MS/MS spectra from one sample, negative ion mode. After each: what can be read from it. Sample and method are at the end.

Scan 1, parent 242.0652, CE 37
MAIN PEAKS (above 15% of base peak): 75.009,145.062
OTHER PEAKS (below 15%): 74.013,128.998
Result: Tentative composition C8H13NNaO6-. Another ion of the same compound would help confirm this. Much of the strong signal is not assigned to this ion. Elutes at 9.3 min.

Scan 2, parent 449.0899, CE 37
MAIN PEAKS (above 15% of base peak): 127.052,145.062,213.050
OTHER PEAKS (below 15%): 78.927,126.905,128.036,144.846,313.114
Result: Candidate ion formulas, none certain: C12H21N2O16- (79% of fragment height). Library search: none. Elutes at 9.3 min.

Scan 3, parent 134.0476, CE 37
MAIN PEAKS (above 15% of base peak): 107.037 [C4H3N4- (HCN lost)],134.048 [precursor]
OTHER PEAKS (below 15%): 54.702,61.648,63.286,65.301,85.375,92.026 [C4H2N3- (CH2N2 lost)]
Result: Composition C5H4N5-; not identified further. (p = 1.00). Elutes at 9.3 min.

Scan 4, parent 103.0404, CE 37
MAIN PEAKS (above 15% of base peak): 59.014 [C2H3O2- (C2H4O lost)]
OTHER PEAKS (below 15%): 50.610,51.685,71.370,72.652,84.862,103.040 [precursor]
Result: Composition C4H7O3-; not identified further. This scan alone may not settle the call. (p = 0.98). Elutes at 9.3 min.

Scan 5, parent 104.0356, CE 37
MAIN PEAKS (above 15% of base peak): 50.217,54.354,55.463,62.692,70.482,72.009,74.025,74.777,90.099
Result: Likely formula C3H7NO3 ([M-H]-, ion C3H6NO3-). Much of the strong signal is not assigned to this ion. Elutes at 9.3 min.

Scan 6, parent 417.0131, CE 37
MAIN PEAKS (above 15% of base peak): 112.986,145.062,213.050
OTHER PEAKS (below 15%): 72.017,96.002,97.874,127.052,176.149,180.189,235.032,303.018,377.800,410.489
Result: No confident formula. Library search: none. Elutes at 9.3 min.

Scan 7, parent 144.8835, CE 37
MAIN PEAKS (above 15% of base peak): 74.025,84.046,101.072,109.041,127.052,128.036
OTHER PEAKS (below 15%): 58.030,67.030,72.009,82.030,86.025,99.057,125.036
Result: No confident formula. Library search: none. The spectrum may be mixed. Elutes at 9.4 min.

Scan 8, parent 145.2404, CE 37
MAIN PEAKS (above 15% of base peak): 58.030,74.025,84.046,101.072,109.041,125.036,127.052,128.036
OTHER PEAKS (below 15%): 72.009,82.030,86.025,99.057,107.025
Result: No confident formula. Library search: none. The spectrum may be mixed. Elutes at 9.4 min.

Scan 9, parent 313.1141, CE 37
MAIN PEAKS (above 15% of base peak): 145.062 [C5H9N2O3-]
OTHER PEAKS (below 15%): 127.052 [C5H7N2O2-],128.036 [C5H6NO3-],313.114 [precursor]
Result: Tentative composition C12H17N4O6-. (p = 0.54). Elutes at 9.4 min.

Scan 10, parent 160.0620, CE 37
MAIN PEAKS (above 15% of base peak): 59.014 [C2H3O2-],74.025 [C2H4NO2- (C4H6O2 lost)]
OTHER PEAKS (below 15%): 75.675,85.029 [C4H5O2- (C2H5NO2 lost)],93.194
Result: Composition C6H10NO4-; not identified further. (p = 1.00). Elutes at 9.4 min.

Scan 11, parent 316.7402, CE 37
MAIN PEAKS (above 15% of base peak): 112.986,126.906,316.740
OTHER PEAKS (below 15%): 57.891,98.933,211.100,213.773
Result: Reads as inorganic or metal-containing ion. (p = 0.65) The spectrum may be mixed. Elutes at 9.4 min.

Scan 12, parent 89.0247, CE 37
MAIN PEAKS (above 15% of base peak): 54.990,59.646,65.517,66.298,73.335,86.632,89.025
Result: Tentative composition C3H5O3-. This scan alone may not settle the call. Much of the strong signal is not assigned to this ion. Elutes at 9.4 min.

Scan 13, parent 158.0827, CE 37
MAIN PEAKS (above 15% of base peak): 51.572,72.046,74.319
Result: Tentative composition C7H12NO3-. This scan alone may not settle the call. Much of the strong signal is not assigned to this ion. Elutes at 9.5 min.

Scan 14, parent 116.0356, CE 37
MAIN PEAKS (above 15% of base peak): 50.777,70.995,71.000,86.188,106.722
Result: Tentative composition C4H6NO3-. This scan alone may not settle the call. Much of the strong signal is not assigned to this ion. Elutes at 9.5 min.

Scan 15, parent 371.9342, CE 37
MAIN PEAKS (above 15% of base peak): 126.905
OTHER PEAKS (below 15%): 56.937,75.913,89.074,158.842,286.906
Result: Reads as inorganic or metal-containing ion. (p = 0.65). Elutes at 9.5 min.

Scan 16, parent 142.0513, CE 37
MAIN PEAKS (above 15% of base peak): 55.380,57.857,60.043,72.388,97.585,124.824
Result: Tentative composition C6H8NO3-. Another ion of the same compound would help confirm this. Much of the strong signal is not assigned to this ion. Elutes at 9.6 min.

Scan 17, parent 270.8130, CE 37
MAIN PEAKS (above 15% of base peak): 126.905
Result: Reads as inorganic or metal-containing ion. (p = 0.65). Elutes at 9.6 min.

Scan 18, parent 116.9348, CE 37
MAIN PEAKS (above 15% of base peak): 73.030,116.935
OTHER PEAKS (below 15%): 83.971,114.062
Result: Tentative composition C3H2Br-. Elutes at 9.6 min.

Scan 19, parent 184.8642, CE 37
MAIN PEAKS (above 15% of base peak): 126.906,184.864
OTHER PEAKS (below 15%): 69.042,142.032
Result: Reads as inorganic or metal-containing ion. (p = 0.65). Elutes at 9.6 min.

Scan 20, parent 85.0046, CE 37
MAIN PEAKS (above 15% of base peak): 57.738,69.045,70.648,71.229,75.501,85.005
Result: Composition C2HN2O2-; not identified further. This scan alone may not settle the call. Much of the strong signal is not assigned to this ion. Elutes at 9.6 min.

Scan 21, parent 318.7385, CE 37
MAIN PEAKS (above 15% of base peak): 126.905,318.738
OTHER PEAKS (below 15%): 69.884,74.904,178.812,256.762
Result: Reads as inorganic or metal-containing ion. (p = 0.65). Elutes at 9.6 min.

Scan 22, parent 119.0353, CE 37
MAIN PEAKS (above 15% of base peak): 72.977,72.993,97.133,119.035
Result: Composition C4H7O4-; not identified further. Elutes at 9.6 min.

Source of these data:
Organism or sample type: Mus musculus
MS platform: Thermo Q Exactive Plus Orbitrap
Time: 60 min after glutamine
Material: primary hepatocytes
Genotype: wild type
Treatment: 5 mM glutamine resupply after glutamine-free medium
Sample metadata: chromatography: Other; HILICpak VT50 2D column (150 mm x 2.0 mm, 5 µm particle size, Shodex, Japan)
Project: GLS2KO vs WT mouse hepatocytes
